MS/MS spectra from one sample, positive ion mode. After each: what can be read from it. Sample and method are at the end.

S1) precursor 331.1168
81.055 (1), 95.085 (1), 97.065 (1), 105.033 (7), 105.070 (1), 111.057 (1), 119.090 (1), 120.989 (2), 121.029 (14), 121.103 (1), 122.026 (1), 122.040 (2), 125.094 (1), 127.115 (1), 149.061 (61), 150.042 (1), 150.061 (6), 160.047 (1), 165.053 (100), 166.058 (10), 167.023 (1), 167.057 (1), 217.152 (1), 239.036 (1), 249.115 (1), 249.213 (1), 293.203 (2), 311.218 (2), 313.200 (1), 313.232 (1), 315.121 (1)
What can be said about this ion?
Ion C18H19O6+, likely [M+H]+ of C18H18O6; structure open. Class: Benzene and substituted derivatives. A better scan would help confirm this. (p = 0.90). Elutes at 4.6 min.
Candidates for C18H18O6 [M+H]+, with the chance of each: O=C(OCCOCCOC(=O)c1ccc(O)cc1)c1ccccc1 (in silico) (7%); O=C(OCCOCCOC(=O)c1ccccc1O)c1ccccc1 (in silico) (4%); something else (89%)
Assigned peaks: m/z 165.053 C9H9O3+; m/z 149.061 C9H9O2+; m/z 121.029 C7H5O2+; m/z 105.033 C7H5O+

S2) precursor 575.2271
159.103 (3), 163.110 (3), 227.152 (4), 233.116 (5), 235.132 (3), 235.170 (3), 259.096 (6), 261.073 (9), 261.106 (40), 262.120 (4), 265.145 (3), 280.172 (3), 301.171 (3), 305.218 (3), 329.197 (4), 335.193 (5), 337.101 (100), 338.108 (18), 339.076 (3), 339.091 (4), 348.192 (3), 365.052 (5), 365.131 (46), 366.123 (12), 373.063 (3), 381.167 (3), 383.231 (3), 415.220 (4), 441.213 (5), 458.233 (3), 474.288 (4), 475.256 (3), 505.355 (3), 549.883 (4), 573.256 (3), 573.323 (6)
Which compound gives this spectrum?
Ion C31H36NaO9+, likely [M+Na]+ of C31H36O9; structure open. A better scan would help confirm this. (p = 0.73). Elutes at 4.6 min.
Assigned peaks: m/z 415.220 C26H32NaO3+; m/z 337.101 C18H18NaO5+; m/z 329.197 C17H29O6+

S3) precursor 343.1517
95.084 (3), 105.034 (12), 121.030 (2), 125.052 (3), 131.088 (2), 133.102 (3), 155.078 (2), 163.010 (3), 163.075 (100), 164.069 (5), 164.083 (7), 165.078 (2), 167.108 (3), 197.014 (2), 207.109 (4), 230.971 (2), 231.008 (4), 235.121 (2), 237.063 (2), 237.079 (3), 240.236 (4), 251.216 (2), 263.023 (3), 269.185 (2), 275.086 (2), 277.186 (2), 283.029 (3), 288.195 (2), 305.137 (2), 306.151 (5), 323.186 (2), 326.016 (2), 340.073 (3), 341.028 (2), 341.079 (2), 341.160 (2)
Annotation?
Tentatively Di(propylene glycol) dibenzoate, CC(COCC(C)OC(=O)c1ccccc1)OC(=O)c1ccccc1 (C20H22O5, [M+H]+). (p = 0.57). Elutes at 4.6 min.
Candidates for C20H22O5 [M+H]+, with the chance of each: Di(propylene glycol) dibenzoate, CC(COCC(C)OC(=O)c1ccccc1)OC(=O)c1ccccc1 (57%); 2-(2-benzoyloxypropoxy)propyl benzoate, CC(COC(=O)c1ccccc1)OCC(C)OC(=O)c1ccccc1 (11%); 3-(3-benzoyloxypropoxy)propyl benzoate, O=C(OCCCOCCCOC(=O)c1ccccc1)c1ccccc1 (10%); 2-(1-benzoyloxypropan-2-yloxy)propyl benzoate, CC(COC(=O)c1ccccc1)OC(C)COC(=O)c1ccccc1 (9%); something else (13%)
Assigned peaks: m/z 163.075 C10H11O2+; m/z 105.034 C7H5O+

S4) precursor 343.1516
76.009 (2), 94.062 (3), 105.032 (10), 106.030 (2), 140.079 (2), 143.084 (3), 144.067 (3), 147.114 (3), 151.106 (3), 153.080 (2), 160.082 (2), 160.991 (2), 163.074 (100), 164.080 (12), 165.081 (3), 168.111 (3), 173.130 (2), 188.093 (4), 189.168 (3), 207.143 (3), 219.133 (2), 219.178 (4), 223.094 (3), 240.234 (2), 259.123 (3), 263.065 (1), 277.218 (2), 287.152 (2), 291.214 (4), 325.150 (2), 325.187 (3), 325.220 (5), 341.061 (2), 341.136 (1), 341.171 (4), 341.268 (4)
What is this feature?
Tentatively Di(propylene glycol) dibenzoate, CC(COCC(C)OC(=O)c1ccccc1)OC(=O)c1ccccc1 (C20H22O5, [M+H]+). A better scan would help confirm this. (p = 0.54). Elutes at 4.6 min.
Candidates for C20H22O5 [M+H]+, with the chance of each: Di(propylene glycol) dibenzoate, CC(COCC(C)OC(=O)c1ccccc1)OC(=O)c1ccccc1 (54%); 2-(2-benzoyloxypropoxy)propyl benzoate, CC(COC(=O)c1ccccc1)OCC(C)OC(=O)c1ccccc1 (7%); 3-(3-benzoyloxypropoxy)propyl benzoate, O=C(OCCCOCCCOC(=O)c1ccccc1)c1ccccc1 (6%); something else (33%)
Assigned peaks: m/z 163.074 C10H11O2+; m/z 105.032 C7H5O+

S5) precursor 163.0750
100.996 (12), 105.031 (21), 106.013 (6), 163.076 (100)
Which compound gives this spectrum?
Tentative composition C10H11O2+. Possibly formed in the source. Elutes at 4.6 min.

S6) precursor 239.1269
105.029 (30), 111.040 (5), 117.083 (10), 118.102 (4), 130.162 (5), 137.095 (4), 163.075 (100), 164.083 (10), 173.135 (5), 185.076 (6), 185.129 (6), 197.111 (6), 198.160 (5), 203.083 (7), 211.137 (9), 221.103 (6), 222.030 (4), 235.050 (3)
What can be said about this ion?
Ion C13H19O4+, likely [M+H]+ of C13H18O4; structure open. Class: Benzene and substituted derivatives. A better scan would help confirm this. (p = 0.93). Elutes at 4.6 min.
Candidates for C13H18O4 [M+H]+, with the chance of each: 1-(2-hydroxypropoxy)propan-2-yl benzoate, CC(O)COCC(C)OC(=O)c1ccccc1 (17%); 1-(1-hydroxypropan-2-yloxy)propan-2-yl benzoate, CC(CO)OCC(C)OC(=O)c1ccccc1 (8%); 2-(2-hydroxypropoxy)propyl benzoate, CC(O)COC(C)COC(=O)c1ccccc1 (8%); 3-(3-hydroxypropoxy)propyl benzoate, O=C(OCCCOCCCO)c1ccccc1 (5%); 2-(1-hydroxypropan-2-yloxy)propyl benzoate, CC(CO)OC(C)COC(=O)c1ccccc1 (4%); something else (58%)
Assigned peaks: m/z 163.075 C10H11O2+

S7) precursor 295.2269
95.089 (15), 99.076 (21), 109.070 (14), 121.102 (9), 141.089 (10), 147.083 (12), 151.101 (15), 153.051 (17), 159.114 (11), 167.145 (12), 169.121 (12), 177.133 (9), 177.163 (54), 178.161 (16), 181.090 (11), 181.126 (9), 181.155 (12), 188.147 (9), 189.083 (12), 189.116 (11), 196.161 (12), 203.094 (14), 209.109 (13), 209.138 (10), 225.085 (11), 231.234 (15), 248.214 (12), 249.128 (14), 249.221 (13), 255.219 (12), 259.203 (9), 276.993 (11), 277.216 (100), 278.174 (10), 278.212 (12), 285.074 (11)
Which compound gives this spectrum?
Tentative composition C18H31O3+. Elutes at 4.6 min.

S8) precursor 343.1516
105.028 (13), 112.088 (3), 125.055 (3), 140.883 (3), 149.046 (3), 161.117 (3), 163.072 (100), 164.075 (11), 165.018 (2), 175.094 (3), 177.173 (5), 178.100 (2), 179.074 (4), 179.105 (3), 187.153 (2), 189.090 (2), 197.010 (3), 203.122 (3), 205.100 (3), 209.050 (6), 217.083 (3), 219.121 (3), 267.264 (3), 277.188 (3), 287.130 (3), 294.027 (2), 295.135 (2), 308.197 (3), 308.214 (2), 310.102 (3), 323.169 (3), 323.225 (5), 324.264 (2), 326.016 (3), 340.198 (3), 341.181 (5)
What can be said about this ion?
The ion is C20H23O5+. A better scan would help confirm this. Some main peaks are unassigned, so the spectrum may be mixed. Elutes at 4.6 min.

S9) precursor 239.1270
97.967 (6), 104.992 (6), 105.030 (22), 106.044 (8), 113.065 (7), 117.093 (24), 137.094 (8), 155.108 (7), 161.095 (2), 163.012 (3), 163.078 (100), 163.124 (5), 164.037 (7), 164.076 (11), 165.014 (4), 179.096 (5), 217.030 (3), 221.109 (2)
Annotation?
The ion is C13H19O4+. A better scan would help confirm this. Some main peaks are unassigned, so the spectrum may be mixed. Elutes at 4.7 min.

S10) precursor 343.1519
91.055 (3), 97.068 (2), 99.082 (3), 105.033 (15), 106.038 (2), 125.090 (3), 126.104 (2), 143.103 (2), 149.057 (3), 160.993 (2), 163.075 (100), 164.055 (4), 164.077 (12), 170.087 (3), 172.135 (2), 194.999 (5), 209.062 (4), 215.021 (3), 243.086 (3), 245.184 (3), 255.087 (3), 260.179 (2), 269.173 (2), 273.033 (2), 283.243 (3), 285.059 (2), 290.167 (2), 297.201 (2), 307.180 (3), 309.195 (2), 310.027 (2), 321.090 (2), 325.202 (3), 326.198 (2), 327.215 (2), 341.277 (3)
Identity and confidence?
Likely Di(propylene glycol) dibenzoate, CC(COCC(C)OC(=O)c1ccccc1)OC(=O)c1ccccc1 (C20H22O5, [M+H]+). A better scan would help confirm this. (p = 0.74). Elutes at 4.7 min.
Candidates for C20H22O5 [M+H]+, with the chance of each: Di(propylene glycol) dibenzoate, CC(COCC(C)OC(=O)c1ccccc1)OC(=O)c1ccccc1 (74%); 2-(2-benzoyloxypropoxy)propyl benzoate, CC(COC(=O)c1ccccc1)OCC(C)OC(=O)c1ccccc1 (4%); something else (22%)
Assigned peaks: m/z 209.062 C14H9O2+; m/z 163.075 C10H11O2+ from *CC(C)OC(=O)c1ccccc1; m/z 105.033 C7H5O+ benzoyl

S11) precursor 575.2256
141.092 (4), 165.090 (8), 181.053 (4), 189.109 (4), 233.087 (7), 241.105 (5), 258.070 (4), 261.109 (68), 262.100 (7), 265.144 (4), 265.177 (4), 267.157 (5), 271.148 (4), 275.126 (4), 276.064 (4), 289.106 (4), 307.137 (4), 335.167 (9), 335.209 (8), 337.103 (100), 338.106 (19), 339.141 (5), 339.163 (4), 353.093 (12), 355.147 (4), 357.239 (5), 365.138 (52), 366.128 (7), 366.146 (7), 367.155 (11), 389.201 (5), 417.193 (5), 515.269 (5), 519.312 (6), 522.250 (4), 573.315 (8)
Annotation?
Ion C31H36NaO9+, likely [M+Na]+ of C31H36O9; structure open. A better scan would help confirm this. (p = 0.70). Elutes at 4.7 min.
Assigned peaks: m/z 417.193 C23H29O7+; m/z 355.147 C28H19+; m/z 337.103 C18H18NaO5+; m/z 141.092 C8H13O2+

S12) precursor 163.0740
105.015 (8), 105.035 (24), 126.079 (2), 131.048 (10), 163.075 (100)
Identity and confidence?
The ion is C10H11O2+. A better scan would help confirm this. (p = 0.96). Elutes at 4.7 min.
Candidates, with the chance of each: Benzoylacetone, CC(=O)CC(=O)c1ccccc1 as [M+H]+ (21%); Allyl benzoate, C=CCOC(=O)c1ccccc1 as [M+H]+ (9%); 3-hydroxypropyl benzoate, O=C(OCCCO)c1ccccc1 as [M+H-H2O]+ (8%); something else (62%)
Assigned peaks: m/z 163.075 C10H11O2+ (precursor); m/z 131.048 C9H7O+; m/z 105.035 C7H5O+

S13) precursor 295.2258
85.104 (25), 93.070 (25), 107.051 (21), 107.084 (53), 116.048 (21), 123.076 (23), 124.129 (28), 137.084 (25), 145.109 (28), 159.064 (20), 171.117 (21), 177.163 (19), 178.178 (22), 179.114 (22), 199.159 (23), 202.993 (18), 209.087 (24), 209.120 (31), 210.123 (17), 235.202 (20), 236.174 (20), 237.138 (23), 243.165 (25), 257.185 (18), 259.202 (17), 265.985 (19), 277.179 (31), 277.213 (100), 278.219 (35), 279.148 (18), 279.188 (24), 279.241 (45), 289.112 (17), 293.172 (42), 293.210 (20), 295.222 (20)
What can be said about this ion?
Tentative composition C18H31O3+. Some main peaks are unassigned, so the spectrum may be mixed. Elutes at 4.7 min.

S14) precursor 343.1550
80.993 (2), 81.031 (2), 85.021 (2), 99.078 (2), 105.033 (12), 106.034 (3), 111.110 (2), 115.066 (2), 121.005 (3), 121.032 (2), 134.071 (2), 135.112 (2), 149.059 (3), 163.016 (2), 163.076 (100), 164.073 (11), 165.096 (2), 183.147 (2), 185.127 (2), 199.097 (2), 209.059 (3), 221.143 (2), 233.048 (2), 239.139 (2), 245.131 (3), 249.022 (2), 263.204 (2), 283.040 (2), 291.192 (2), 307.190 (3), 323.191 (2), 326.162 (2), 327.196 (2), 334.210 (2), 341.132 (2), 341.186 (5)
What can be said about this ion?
Tentatively Di(propylene glycol) dibenzoate, CC(COCC(C)OC(=O)c1ccccc1)OC(=O)c1ccccc1 (C20H22O5, [M+H]+). A better scan would help confirm this. (p = 0.53). Elutes at 4.7 min.
Candidates for C20H22O5 [M+H]+, with the chance of each: Di(propylene glycol) dibenzoate, CC(COCC(C)OC(=O)c1ccccc1)OC(=O)c1ccccc1 (53%); 2-(2-benzoyloxypropoxy)propyl benzoate, CC(COC(=O)c1ccccc1)OCC(C)OC(=O)c1ccccc1 (7%); 3-(3-benzoyloxypropoxy)propyl benzoate, O=C(OCCCOCCCOC(=O)c1ccccc1)c1ccccc1 (6%); something else (34%)
Assigned peaks: m/z 163.076 C10H11O2+; m/z 105.033 C7H5O+

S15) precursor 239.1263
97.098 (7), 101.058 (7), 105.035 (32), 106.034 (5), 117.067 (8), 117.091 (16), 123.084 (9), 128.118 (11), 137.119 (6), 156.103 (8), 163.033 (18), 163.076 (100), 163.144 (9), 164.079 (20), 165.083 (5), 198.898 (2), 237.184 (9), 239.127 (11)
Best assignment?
Ion C13H19O4+, likely [M+H]+ of C13H18O4; structure open. Class: Benzene and substituted derivatives. A better scan would help confirm this. (p = 0.93). Elutes at 4.7 min.
Candidates for C13H18O4 [M+H]+, with the chance of each: 1-(2-hydroxypropoxy)propan-2-yl benzoate, CC(O)COCC(C)OC(=O)c1ccccc1 (17%); 1-(1-hydroxypropan-2-yloxy)propan-2-yl benzoate, CC(CO)OCC(C)OC(=O)c1ccccc1 (8%); 2-(2-hydroxypropoxy)propyl benzoate, CC(O)COC(C)COC(=O)c1ccccc1 (8%); 3-(3-hydroxypropoxy)propyl benzoate, O=C(OCCCOCCCO)c1ccccc1 (5%); 2-(1-hydroxypropan-2-yloxy)propyl benzoate, CC(CO)OC(C)COC(=O)c1ccccc1 (4%); something else (58%)
Assigned peaks: m/z 239.127 C13H19O4+ (precursor); m/z 163.076 C10H11O2+; m/z 117.091 C6H13O2+; m/z 105.035 C7H5O+; m/z 101.058 C5H9O2+

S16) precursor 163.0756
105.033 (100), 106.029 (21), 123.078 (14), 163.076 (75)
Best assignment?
Tentative composition C10H11O2+. Possibly formed in the source. (p = 0.75). Elutes at 4.7 min.
Assigned peaks: m/z 163.076 C10H11O2+ (precursor); m/z 105.033 C7H5O+

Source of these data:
Source given for the study: environmental samples
Acquired on: maXis
Material: soil swab near human cadaver
Method: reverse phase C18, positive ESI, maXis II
Treatment: cadaver decomposition
Setting: temperate forest facility
Dataset: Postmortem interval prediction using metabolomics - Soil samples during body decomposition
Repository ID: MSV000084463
